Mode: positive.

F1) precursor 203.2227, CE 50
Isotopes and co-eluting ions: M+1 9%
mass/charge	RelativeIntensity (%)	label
51.957	12
58.065	15	C3H8N+
84.081	52	C5H10N+
112.112	100
125.965	10
129.139	47	C7H17N2+ (C3H10N2 lost)
171.804	10
ID: Best structure, with high confidence: Spermine, NCCCNCCCCNCCCN (C10H26N4, [M+H]+). Class: Organonitrogen compounds. Confidence 0.91. Retention 10.1 min.
Chance of each structure for C10H26N4 [M+H]+: Spermine, NCCCNCCCCNCCCN 0.91 | none of these 0.09

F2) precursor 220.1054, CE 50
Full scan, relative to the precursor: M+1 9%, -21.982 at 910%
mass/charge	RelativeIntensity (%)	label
117.043	13	C5H6N2Na+
133.037	60	C5H6N2NaO+ (C4H9NO lost)
138.102	7	C7H12N3+ (C2H3NaO2 lost)
146.069	100	C6H9N3Na+ (C3H6O2 lost)
161.092	24
176.115	13	C8H15N3Na+ (CO2 lost)
178.203	5
220.105	20	C9H15N3NaO2+ (precursor)
ID: [M+Na]+ of C9H15N3O2; best candidate, uncertain: Hercynine, C[N+](C)(C)C(Cc1cnc[nH]1)C(=O)[O-]. Class: Carboxylic acids and derivatives. Confidence 0.58. Retention 10.1 min.
Chance of each structure for C9H15N3O2 [M+Na]+: Hercynine, C[N+](C)(C)C(Cc1cnc[nH]1)C(=O)[O-] 0.58 | none of these 0.42

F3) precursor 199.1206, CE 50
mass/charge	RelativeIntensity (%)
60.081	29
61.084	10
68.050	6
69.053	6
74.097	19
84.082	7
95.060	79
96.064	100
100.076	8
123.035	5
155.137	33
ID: Fragments with one fitting formula: 95.060 C5H7N2+, 74.097 C4H12N+, 68.050 C4H6N+, 60.081 C3H10N+. The spectrum may be mixed. Retention 10.1 min.

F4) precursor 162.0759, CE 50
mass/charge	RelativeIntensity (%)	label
60.081	100	C3H10N+
103.038	88	C4H7O3+ (C2H5NO lost)
144.066	79	C6H10NO3+ (H2O lost)
153.948	73
ID: Likely formula C6H11NO4 ([M+H]+, ion C6H12NO4+). Confidence 0.85. The spectrum may be mixed. Retention 10.1 min.
Chance of each structure for C6H11NO4 [M+H]+: 2-amino-2-methylpentanedioic acid, CC(N)(CCC(=O)O)C(=O)O 0.32 | 4-(dimethylaminooxy)-4-oxobutanoic acid, CN(C)OC(=O)CCC(=O)O 0.03 | none of these 0.65

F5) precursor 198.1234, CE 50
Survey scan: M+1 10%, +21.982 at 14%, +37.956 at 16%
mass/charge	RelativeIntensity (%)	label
60.081	27	C3H10N+ protonated trimethylamine
68.049	8	C4H6N+
95.060	100	C5H7N2+
154.134	24	C8H16N3+ (CO2 lost)
198.124	6	C9H16N3O2+ (precursor)
ID: [M+H]+ of C9H15N3O2, probably Hercynine, C[N+](C)(C)C(Cc1cnc[nH]1)C(=O)[O-]. Class: Carboxylic acids and derivatives. Confidence 0.71. Retention 10.1 min.
Chance of each structure for C9H15N3O2 [M+H]+: Hercynine, C[N+](C)(C)C(Cc1cnc[nH]1)C(=O)[O-] 0.71 | none of these 0.29

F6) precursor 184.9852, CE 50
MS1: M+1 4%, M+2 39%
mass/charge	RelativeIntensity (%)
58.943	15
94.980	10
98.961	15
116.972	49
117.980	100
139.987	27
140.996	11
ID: Likely inorganic or metal-containing ion. Confidence 0.80. Retention 10.1 min.

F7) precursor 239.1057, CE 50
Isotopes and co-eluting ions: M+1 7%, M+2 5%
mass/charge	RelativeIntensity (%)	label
70.065	16	C4H8N+
84.081	7	C5H10N+
88.076	14	C4H10NO+
89.060	24	C4H9O2+
104.903	6
131.118	24	C6H15N2O+
133.085	7
239.106	100	C8H19N2O4S+ (precursor)
ID: [M+H]+ of C8H18N2O4S, probably 4-(2-Hydroxyethyl)-1-piperazineethanesulfonic acid, O=S(=O)(O)CCN1CCN(CCO)CC1. Class: Diazinanes. Confidence 0.83. Retention 10.1 min.
Chance of each structure for C8H18N2O4S [M+H]+: 4-(2-Hydroxyethyl)-1-piperazineethanesulfonic acid, O=S(=O)(O)CCN1CCN(CCO)CC1 0.83 | none of these 0.17

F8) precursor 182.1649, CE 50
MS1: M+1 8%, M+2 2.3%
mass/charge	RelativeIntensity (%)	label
51.900	27
111.091	39	C6H11N2+ (C4H9N lost)
123.917	29
139.123	100	C8H15N2+ (C2H5N lost)
ID: Likely formula C10H19N3 ([M+H]+, ion C10H20N3+). Confidence 0.81. Retention 10.1 min.

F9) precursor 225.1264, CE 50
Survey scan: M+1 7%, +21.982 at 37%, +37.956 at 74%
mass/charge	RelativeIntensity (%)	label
58.065	100	C3H8N+
85.935	30
118.849	30
168.070	48	C5H14NO3S+ (C3H7N lost)
225.126	45	C8H21N2O3S+ (precursor)
ID: Ion formula probably C8H21N2O3S+. Confidence 0.52. Retention 10.1 min.

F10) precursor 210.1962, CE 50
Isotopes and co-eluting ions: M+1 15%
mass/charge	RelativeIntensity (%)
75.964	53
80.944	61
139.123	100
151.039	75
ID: Ion formula C12H24N3+; adduct and structure open. This scan alone may not settle the call. Some main peaks are unassigned, so the spectrum may be mixed. Retention 10.1 min.

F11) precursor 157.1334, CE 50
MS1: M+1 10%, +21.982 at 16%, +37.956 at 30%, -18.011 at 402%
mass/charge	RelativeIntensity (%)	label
41.968	53
70.065	72	C4H8N+ (C4H9NO lost)
113.107	74	C6H13N2+ (C2H4O lost)
114.092	100	C6H12NO+ (C2H5N lost)
146.999	56
151.160	55
ID: Ion formula probably C8H17N2O+. Confidence 0.89. Retention 10.1 min.

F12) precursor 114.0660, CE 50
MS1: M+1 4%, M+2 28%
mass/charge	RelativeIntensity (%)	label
43.018	5	C2H3O+ (C2H5N3 lost)
43.029	3
44.049	88	C2H6N+ (C2H2N2O lost)
58.065	5	C3H8N+ (CN2O lost)
68.050	3
70.065	4
72.081	16
86.060	7
86.071	5	C3H8N3+ (CO lost)
114.066	100	C4H8N3O+ (precursor)
ID: [M+H]+ of C4H7N3O, probably Creatinine, CN1CC(=O)NC1=N. Class: Carboxylic acids and derivatives. Confidence 0.87. Retention 10.1 min.
Chance of each structure for C4H7N3O [M+H]+: Creatinine, CN1CC(=O)NC1=N 0.87 | none of these 0.13

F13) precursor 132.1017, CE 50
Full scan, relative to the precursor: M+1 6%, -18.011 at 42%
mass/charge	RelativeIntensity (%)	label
44.049	17	C2H6N+ (C4H8O2 lost)
46.997	3
54.903	3
69.070	5	C5H9+ (CH5NO2 lost)
86.060	4	C4H8NO+ (C2H6O lost)
86.096	100	C5H12N+ (CH2O2 lost)
88.075	3
90.055	6	C3H8NO2+ (C3H6 lost)
132.103	7	C6H14NO2+ (precursor)
ID: Likely Leucine, CC(C)CC(N)C(=O)O or a close isomer (C6H13NO2, [M+H]+). Class: Carboxylic acids and derivatives. Confidence 0.82. Retention 10.1 min.
Chance of each structure for C6H13NO2 [M+H]+: Leucine, CC(C)CC(N)C(=O)O 0.82 | none of these 0.18

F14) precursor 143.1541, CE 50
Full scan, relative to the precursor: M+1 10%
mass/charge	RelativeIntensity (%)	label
44.049	9	C2H6N+ (C6H13N lost)
72.081	46	C4H10N+ (C4H9N lost)
100.112	100	C6H14N+ (C2H5N lost)
109.923	10
122.151	11
ID: Likely formula C8H18N2 ([M+H]+, ion C8H19N2+). Confidence 0.88. Retention 10.1 min.

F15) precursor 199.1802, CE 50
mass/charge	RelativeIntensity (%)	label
60.081	18	C3H10N+
74.097	59	C4H12N+
95.060	88	C5H7N2+
96.064	100
100.075	19	C5H10NO+ (C6H13N lost)
155.137	20
ID: Ion formula probably C11H23N2O+. Confidence 0.54. The spectrum may be mixed. Retention 10.1 min.

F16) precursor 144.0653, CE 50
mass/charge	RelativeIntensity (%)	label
43.995	13
59.040	17
72.081	100	C4H10N+ (C2O3 lost)
96.044	15	C5H6NO+ (CH4O2 lost)
98.060	31	C5H8NO+ (CH2O2 lost)
126.056	22	C6H8NO2+ (H2O lost)
144.066	48	C6H10NO3+ (precursor)
ID: Likely formula C6H9NO3 ([M+H]+, ion C6H10NO3+). Confidence 0.86. The spectrum may be mixed. Retention 10.1 min.
Chance of each structure for C6H9NO3 [M+H]+: Trimethadione, CN1C(=O)OC(C)(C)C1=O 0.23 | none of these 0.77

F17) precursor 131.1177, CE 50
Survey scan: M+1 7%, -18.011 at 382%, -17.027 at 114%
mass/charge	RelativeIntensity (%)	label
85.048	7
88.076	16	C4H10NO+ (C2H5N lost)
131.118	100	C6H15N2O+ (precursor)
ID: Likely formula C6H14N2O ([M+H]+, ion C6H15N2O+). This scan alone may not settle the call. Confidence 0.79. Retention 10.1 min.

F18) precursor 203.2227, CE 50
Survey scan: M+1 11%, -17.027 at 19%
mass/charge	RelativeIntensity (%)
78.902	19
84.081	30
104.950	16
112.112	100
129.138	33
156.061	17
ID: [M+H]+ of C10H26N4, probably Spermine, NCCCNCCCCNCCCN. Some main peaks are unassigned, so the spectrum may be mixed. Retention 10.1 min.

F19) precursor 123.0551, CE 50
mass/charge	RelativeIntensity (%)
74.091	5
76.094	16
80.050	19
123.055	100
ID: Likely formula C6H6N2O ([M+H]+, ion C6H7N2O+). Retention 10.1 min.

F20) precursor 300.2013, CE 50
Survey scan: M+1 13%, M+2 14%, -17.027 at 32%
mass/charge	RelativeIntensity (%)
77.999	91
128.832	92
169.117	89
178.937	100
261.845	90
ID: Ion formula probably C12H30NO7+. This ion alone may not settle the call. Some main peaks are unassigned, so the spectrum may be mixed. Retention 10.2 min.

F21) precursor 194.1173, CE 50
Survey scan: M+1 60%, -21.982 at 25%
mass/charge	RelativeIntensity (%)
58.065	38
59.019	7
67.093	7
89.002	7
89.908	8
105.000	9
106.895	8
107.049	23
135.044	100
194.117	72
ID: Neutral losses: C3H9N to 135.044. Fragments with one fitting formula: 107.049 C7H7O+, 58.065 C3H8N+. Retention 10.2 min.

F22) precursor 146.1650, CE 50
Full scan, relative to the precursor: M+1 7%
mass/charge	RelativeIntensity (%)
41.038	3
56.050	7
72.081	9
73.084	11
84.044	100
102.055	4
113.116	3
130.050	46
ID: Ion formula C7H20N3+; adduct and structure open. Some main peaks are unassigned, so the spectrum may be mixed. Retention 10.2 min.

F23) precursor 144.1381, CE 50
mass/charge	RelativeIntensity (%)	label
44.073	15
72.081	100	C4H10N+ (C4H8O lost)
98.060	21
ID: Likely formula C8H17NO ([M+H]+, ion C8H18NO+). Confidence 0.76. The spectrum may be mixed. Retention 10.2 min.

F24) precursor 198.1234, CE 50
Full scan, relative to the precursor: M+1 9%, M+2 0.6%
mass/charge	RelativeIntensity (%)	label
60.081	25	C3H10N+ protonated trimethylamine
68.049	8	C4H6N+
95.060	100	C5H7N2+
154.134	23	C8H16N3+ (CO2 lost)
198.124	5	C9H16N3O2+ (precursor)
ID: [M+H]+ of C9H15N3O2, probably Hercynine, C[N+](C)(C)C(Cc1cnc[nH]1)C(=O)[O-]. Class: Carboxylic acids and derivatives. Confidence 0.71. Retention 10.2 min.
Chance of each structure for C9H15N3O2 [M+H]+: Hercynine, C[N+](C)(C)C(Cc1cnc[nH]1)C(=O)[O-] 0.71 | none of these 0.29

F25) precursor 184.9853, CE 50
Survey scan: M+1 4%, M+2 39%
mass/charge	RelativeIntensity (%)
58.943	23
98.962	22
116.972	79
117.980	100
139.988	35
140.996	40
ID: Likely inorganic or metal-containing ion. Confidence 0.80. Retention 10.2 min.

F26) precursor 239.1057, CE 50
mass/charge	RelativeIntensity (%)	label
70.065	17	C4H8N+
84.081	9	C5H10N+
88.076	13	C4H10NO+
89.059	46	C4H9O2+
99.091	11	C5H11N2+
131.118	24	C6H15N2O+
133.086	8	C6H13O3+
152.038	15	C4H10NO3S+ (C4H9NO lost)
239.106	100	C8H19N2O4S+ (precursor)
ID: [M+H]+ of C8H18N2O4S, probably 4-(2-Hydroxyethyl)-1-piperazineethanesulfonic acid, O=S(=O)(O)CCN1CCN(CCO)CC1. Class: Diazinanes. Confidence 0.84. The spectrum may be mixed. Retention 10.2 min.
Chance of each structure for C8H18N2O4S [M+H]+: 4-(2-Hydroxyethyl)-1-piperazineethanesulfonic acid, O=S(=O)(O)CCN1CCN(CCO)CC1 0.84 | none of these 0.16

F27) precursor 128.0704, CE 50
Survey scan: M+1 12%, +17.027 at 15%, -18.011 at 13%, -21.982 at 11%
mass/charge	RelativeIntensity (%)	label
76.080	16
82.065	89	C5H8N+ (CH2O2 lost)
92.074	15
128.070	100	C6H10NO2+ (precursor)
ID: Likely formula C6H9NO2 ([M+H]+, ion C6H10NO2+). Class: Carboxylic acids and derivatives. Confidence 0.71. Retention 10.2 min.
Chance of each structure for C6H9NO2 [M+H]+: 4-Methylene-proline, C=C1CNC(C(=O)O)C1 0.08 | 2,3,4,5-tetrahydropyridine-2-carboxylic acid, O=C(O)C1CCCC=N1 0.05 | none of these 0.87

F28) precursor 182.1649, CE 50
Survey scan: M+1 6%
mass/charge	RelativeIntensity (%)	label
52.042	34
70.065	39	C4H8N+
97.076	52	C5H9N2+ (C5H11N lost)
98.097	56	C6H12N+ (C4H8N2 lost)
104.055	40
111.093	38
139.123	100	C8H15N2+ (C2H5N lost)
ID: Likely formula C10H19N3 ([M+H]+, ion C10H20N3+). Confidence 0.77. Retention 10.2 min.

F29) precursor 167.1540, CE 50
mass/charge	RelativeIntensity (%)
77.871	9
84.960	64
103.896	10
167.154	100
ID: Ion formula probably C10H19N2+. The spectrum may be mixed. Retention 10.2 min.

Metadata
Organism: Homo sapiens (uninfected)
Acquired on: Thermo Orbitrap Exploris 240
Run details: time: 12 h; material: red blood cells; health: uninfected; dose: 41 µM; chromatography: HILIC; Atlantis Premier BEH Z-HILIC (100 x 2.1mm, 1.7um)
Data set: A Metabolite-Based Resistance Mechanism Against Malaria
